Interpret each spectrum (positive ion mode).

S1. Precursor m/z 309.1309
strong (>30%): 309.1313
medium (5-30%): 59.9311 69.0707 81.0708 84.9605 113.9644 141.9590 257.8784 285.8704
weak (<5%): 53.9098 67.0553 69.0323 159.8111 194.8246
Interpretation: Composition C14H22NaO6+; not identified further. Another ion of the same compound would help confirm this. Retention 425 s.

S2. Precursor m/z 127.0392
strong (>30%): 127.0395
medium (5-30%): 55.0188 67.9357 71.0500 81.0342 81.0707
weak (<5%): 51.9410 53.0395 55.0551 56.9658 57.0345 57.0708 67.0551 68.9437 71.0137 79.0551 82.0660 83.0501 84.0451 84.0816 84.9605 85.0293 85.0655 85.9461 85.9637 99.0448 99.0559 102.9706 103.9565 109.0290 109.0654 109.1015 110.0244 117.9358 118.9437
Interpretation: Mass differences fit H2O to 109.0290, CO to 99.0448, CH2O2 to 81.0342, C2H2O3 to 53.0395. By mass alone: 109.0290 C6H5O2+, 99.0448 C5H7O2+, 85.0293 C4H5O2+, 83.0501 C5H7O+, 81.0342 C5H5O+, 79.0551 C6H7+, 71.0500 C4H7O+, 67.0551 C5H7+, 57.0345 C3H5O+, 55.0551 C4H7+, 55.0188 C3H3O+, 53.0395 C4H5+. Retention 426 s.

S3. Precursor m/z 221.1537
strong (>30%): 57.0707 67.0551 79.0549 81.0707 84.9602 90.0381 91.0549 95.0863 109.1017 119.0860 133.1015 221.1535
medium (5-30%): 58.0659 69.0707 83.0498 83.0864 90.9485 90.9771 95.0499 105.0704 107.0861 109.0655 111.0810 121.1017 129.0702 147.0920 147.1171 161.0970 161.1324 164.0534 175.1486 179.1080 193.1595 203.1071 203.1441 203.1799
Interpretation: Composition C14H21O2+; not identified further. Estimated probability 1.00. Retention 424 s.
Peak assignments: 221.1535 precursor; 203.1441 C14H19O+ (H2O lost); 193.1595 C13H21O+ (CO lost); 179.1080 C11H15O2+ (C3H6 lost); 175.1486 C13H19+ (CH2O2 lost); 161.1324 C12H17+ (C2H4O2 lost); 161.0970 C11H13O+ (C3H8O lost); 147.1171 C11H15+ (C3H6O2 lost); 133.1015 C10H13+ (C4H8O2 lost); 121.1017 C9H13+; 119.0860 C9H11+; 111.0810 C7H11O+; 109.1017 C8H13+; 109.0655 C7H9O+; 107.0861 C8H11+; 105.0704 C8H9+; 95.0863 C7H11+; 95.0499 C6H7O+; 91.0549 C7H7+; 83.0864 C6H11+; 83.0498 C5H7O+; 81.0707 C6H9+; 79.0549 C6H7+; 69.0707 C5H9+; 67.0551 C5H7+; 57.0707 C4H9+

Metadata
Organism or sample type: Mus musculus
MS platform: Q Exactive Plus
Study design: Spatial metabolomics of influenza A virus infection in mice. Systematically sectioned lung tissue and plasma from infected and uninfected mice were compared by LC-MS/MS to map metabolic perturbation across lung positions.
This injection: extract: methanol-water then dichloromethane-methanol; material: lung tissue; latitude and longitude as deposited: 35.19 N, 97.44 W; method: C8 reverse phase, positive polarity, ddMS2, Q Exactive Plus; treatment: influenza A virus infection; health: influenza
Dataset: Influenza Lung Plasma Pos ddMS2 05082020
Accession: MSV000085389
